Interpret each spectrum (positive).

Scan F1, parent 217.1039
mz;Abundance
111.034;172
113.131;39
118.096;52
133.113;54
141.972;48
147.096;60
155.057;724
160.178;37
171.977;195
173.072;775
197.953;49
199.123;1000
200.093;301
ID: Ion formula probably C9H14N4NaO+. This scan alone may not settle the call. Much of the strong signal is not assigned to this ion. RT 3.5 min.

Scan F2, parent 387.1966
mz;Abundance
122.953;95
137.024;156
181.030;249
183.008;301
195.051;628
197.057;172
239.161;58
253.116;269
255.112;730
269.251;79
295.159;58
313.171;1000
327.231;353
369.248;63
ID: Ion formula probably C17H32NaO8+. This scan alone may not settle the call. Much of the strong signal is not assigned to this ion. RT 4.4 min.

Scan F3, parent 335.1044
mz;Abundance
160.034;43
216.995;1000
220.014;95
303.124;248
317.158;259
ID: Likely Penicillin G, CC1(C)SC2C(NC(=O)Cc3ccccc3)C(=O)N2C1C(=O)O or a close isomer (C16H18N2O4S, [M+H]+). This scan alone may not settle the call. (p = 0.83). RT 3.8 min.
Chance of each structure for C16H18N2O4S [M+H]+: Penicillin G, CC1(C)SC2C(NC(=O)Cc3ccccc3)C(=O)N2C1C(=O)O: 0.83; benzylpenicillenic acid, CC(C)(S)C(NC=C1N=C(Cc2ccccc2)OC1=O)C(=O)O: 0.03; other: 0.14

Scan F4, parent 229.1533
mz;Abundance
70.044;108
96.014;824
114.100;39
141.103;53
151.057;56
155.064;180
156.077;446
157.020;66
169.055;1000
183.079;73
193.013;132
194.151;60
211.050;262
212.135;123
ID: Ion formula probably C11H21N2O3+. This scan alone may not settle the call. Much of the strong signal is not assigned to this ion. RT 5.2 min.

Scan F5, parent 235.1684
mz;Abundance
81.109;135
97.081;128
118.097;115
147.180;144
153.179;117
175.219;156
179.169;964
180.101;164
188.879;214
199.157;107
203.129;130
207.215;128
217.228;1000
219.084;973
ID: Ion formula probably C15H23O2+. This scan alone may not settle the call. Much of the strong signal is not assigned to this ion. RT 3.7 min.

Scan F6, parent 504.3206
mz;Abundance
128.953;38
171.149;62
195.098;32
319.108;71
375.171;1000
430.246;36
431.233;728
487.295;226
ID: Ion formula probably C29H47NO4P+. (p = 0.59). RT 5.1 min.
Annotated peaks: 487.295 = C29H44O4P+ (NH3 lost); 431.233 = C25H36O4P+ (C4H11N lost); 375.171 = C21H28O4P+; 319.108 = C17H20O4P+
Chance of each structure for C29H43O4P [M+NH4]+: CC(C)(C)c1cc2c(c(C(C)(C)C)c1)OP(=O)(O)Oc1c(cc(C(C)(C)C)cc1C(C)(C)C)C2: 0.47; other: 0.53

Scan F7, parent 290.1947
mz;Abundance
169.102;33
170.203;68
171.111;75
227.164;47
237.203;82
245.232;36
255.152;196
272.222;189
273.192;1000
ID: Ion formula probably C14H28NO5+. (p = 0.55). RT 5.0 min.
Annotated peaks: 227.164 = C13H23O3+ (CH5NO2 lost)

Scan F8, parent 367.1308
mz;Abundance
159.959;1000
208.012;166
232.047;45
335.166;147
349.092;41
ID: Ion formula C17H23N2O5S+; adduct and structure open. This scan alone may not settle the call. Much of the strong signal is not assigned to this ion. RT 3.5 min.

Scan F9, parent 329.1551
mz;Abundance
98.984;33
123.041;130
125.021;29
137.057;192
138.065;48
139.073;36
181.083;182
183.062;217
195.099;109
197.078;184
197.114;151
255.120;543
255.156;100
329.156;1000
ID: Mass differences fit C2H2O3 to 255.156, C5H8O4 to 197.114. Candidate ion formulas, none certain: C14H26NaO7+ (100% of fragment height). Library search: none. RT 4.3 min.

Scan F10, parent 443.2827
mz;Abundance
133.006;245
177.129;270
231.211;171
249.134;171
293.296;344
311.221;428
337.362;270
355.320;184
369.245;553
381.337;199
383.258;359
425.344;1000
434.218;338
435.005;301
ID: Ion formula probably C20H43O10+. This scan alone may not settle the call. Much of the strong signal is not assigned to this ion. RT 4.2 min.

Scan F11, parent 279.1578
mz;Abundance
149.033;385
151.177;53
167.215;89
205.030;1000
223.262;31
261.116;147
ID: Ion formula probably C16H23O4+. This scan alone may not settle the call. Much of the strong signal is not assigned to this ion. RT 3.6 min.

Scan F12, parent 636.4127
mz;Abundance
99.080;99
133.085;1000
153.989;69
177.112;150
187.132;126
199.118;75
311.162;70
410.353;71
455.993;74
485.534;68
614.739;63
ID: Ion formula probably C28H62NO14+. (p = 0.64). RT 4.2 min.
Annotated peaks: 311.162 = C20H23O3+; 187.132 = C10H19O3+; 177.112 = C8H17O4+; 133.085 = C6H13O3+; 99.080 = C6H11O+
Chance of each structure for C28H58O14 [M+NH4]+: OCCOCCOCCOCCOCCOCCOCCCCOCCOCCOCCOCCOCCOCCO (in silico): 0.08; OCCOCCOCCOCCOCCOCCCCOCCOCCOCCOCCOCCOCCOCCO (in silico): 0.03; other: 0.89

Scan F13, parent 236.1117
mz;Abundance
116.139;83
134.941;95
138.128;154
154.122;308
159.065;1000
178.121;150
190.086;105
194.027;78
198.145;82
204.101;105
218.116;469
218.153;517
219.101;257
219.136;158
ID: Ion formula probably C9H18NO6+. This scan alone may not settle the call. RT 4.6 min.

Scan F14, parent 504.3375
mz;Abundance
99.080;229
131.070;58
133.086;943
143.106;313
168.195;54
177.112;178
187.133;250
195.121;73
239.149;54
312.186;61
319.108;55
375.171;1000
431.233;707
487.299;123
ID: By mass alone: 143.106 C8H15O2+, 133.086 C6H13O3+, 99.080 C6H11O+. Possible markers: 133.086 (polyethylene glycol unit). Formula: undetermined. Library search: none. RT 4.1 min.

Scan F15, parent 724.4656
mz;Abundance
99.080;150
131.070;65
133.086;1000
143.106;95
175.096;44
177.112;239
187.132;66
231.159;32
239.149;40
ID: Ion formula probably C32H70NO16+. (p = 0.65). RT 4.0 min.
Annotated peaks: 239.149 = C10H23O6+; 187.132 = C10H19O3+; 177.112 = C8H17O4+; 175.096 = C8H15O4+; 143.106 = C8H15O2+; 133.086 = C6H13O3+; 131.070 = C6H11O3+; 99.080 = C6H11O+
Chance of each structure for C32H66O16 [M+NH4]+: OCCOCCOCCOCCOCCOCCOCCOCCCCOCCOCCOCCOCCOCCOCCOCCO (in silico): 0.16; other: 0.84

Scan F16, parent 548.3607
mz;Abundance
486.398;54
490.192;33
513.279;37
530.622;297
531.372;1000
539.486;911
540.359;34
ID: Ion formula probably C24H54NO12+. This scan alone may not settle the call. Much of the strong signal is not assigned to this ion. RT 4.3 min.

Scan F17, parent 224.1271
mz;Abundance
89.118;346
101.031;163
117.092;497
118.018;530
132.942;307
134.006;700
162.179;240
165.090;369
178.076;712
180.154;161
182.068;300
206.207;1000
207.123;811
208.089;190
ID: Ion formula probably C12H18NO3+. This scan alone may not settle the call. Much of the strong signal is not assigned to this ion. RT 3.7 min.

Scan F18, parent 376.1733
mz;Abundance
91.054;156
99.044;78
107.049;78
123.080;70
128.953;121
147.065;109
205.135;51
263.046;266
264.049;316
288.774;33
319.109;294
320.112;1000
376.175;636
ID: Ion formula probably C20H26NO6+. This scan alone may not settle the call. (p = 0.81). RT 4.8 min.
Annotated peaks: 376.175 = precursor; 320.112 = C16H18NO6+ (C4H8 lost); 264.049 = C12H10NO6+; 147.065 = C6H11O4+; 123.080 = C8H11O+; 107.049 = C7H7O+; 99.044 = C5H7O2+; 91.054 = C7H7+

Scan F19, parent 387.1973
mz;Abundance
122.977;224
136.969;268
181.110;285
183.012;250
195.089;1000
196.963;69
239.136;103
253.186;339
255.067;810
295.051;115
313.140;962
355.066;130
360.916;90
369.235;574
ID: Ion formula probably C17H32NaO8+. This scan alone may not settle the call. Much of the strong signal is not assigned to this ion. RT 3.4 min.

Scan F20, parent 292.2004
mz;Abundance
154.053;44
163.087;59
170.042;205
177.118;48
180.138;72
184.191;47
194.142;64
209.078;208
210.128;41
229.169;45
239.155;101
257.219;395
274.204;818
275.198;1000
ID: Ion formula probably C16H26N3O2+. This scan alone may not settle the call. Much of the strong signal is not assigned to this ion. RT 4.7 min.

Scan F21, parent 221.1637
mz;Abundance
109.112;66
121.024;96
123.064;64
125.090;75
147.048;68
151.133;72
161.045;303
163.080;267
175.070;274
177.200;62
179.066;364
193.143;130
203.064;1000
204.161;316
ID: Ion formula probably C13H21N2O+. This scan alone may not settle the call. Much of the strong signal is not assigned to this ion. RT 4.5 min.

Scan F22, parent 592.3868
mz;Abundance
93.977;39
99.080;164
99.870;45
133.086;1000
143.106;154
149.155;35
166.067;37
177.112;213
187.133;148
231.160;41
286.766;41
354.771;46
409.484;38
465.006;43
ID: By mass alone: 143.106 C8H15O2+, 133.086 C6H13O3+. Possible markers: 133.086 (polyethylene glycol unit). Formula: undetermined. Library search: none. RT 4.2 min.

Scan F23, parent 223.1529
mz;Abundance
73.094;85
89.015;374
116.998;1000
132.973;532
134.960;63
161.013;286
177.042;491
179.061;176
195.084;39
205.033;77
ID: Ion formula C10H23O5+; adduct and structure open. This scan alone may not settle the call. Much of the strong signal is not assigned to this ion. RT 3.8 min.

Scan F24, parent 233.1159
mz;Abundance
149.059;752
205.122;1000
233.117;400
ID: Tentatively 5-(4-ethoxyphenyl)-3-methyl-5-oxopentanoic acid, CCOc1ccc(C(=O)CC(C)CC(=O)O)cc1 or a related isomer (C14H18O4, [M+H-H2O]+). (p = 0.52). RT 4.4 min.
Annotated peaks: 233.117 = precursor; 205.122 = C13H17O2+ (CO lost); 149.059 = C9H9O2+ (C5H8O lost)
Chance of each structure for C14H18O4 [M+H-H2O]+: 5-(4-ethoxyphenyl)-3-methyl-5-oxopentanoic acid, CCOc1ccc(C(=O)CC(C)CC(=O)O)cc1: 0.38; other: 0.62

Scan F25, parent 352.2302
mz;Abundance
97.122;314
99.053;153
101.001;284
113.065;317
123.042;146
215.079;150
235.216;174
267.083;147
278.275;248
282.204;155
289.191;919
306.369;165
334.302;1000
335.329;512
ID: Formula: undetermined. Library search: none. RT 4.6 min.

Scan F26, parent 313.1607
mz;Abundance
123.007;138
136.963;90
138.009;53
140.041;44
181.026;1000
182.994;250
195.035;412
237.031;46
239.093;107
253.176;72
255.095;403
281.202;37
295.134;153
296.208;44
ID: Ion formula probably C14H26NaO6+. This scan alone may not settle the call. Much of the strong signal is not assigned to this ion. RT 4.1 min.

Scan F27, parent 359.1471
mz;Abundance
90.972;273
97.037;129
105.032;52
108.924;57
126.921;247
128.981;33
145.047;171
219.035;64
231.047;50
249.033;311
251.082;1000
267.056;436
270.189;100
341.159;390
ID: Ion formula probably C20H23O6+. This scan alone may not settle the call. Much of the strong signal is not assigned to this ion. RT 4.9 min.

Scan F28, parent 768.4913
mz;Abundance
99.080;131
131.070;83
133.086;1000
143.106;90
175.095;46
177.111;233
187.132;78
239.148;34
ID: By mass alone: 143.106 C8H15O2+, 133.086 C6H13O3+, 131.070 C6H11O3+, 99.080 C6H11O+. Possible markers: 133.086 (polyethylene glycol unit). Formula: undetermined. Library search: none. RT 4.1 min.

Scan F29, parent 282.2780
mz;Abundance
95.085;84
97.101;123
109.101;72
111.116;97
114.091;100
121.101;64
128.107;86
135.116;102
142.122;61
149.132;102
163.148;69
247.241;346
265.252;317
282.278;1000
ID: A weak lead: FA 18:1 amide, C18H35NO, [M+H]+. (p = 0.61). RT 3.5 min.
Annotated peaks: 282.278 = precursor; 265.252 = C18H33O+ (NH3 lost); 247.241 = C18H31+ (H2O + NH3 lost); 149.132 = C11H17+; 142.122 = C8H16NO+; 135.116 = C10H15+; 128.107 = C7H14NO+; 121.101 = C9H13+; 114.091 = C6H12NO+; 111.116 = C8H15+; 109.101 = C8H13+; 97.101 = C7H13+; 95.085 = C7H11+

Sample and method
Source: Homo sapiens
Mass spectrometer: LTQ Orbitrap Velos
Sample: method: lipidomics, positive mode; treatment: MERS-CoV delta16 mutant infection; material: Calu-3 2B4 cells; time: 24 hours
Title: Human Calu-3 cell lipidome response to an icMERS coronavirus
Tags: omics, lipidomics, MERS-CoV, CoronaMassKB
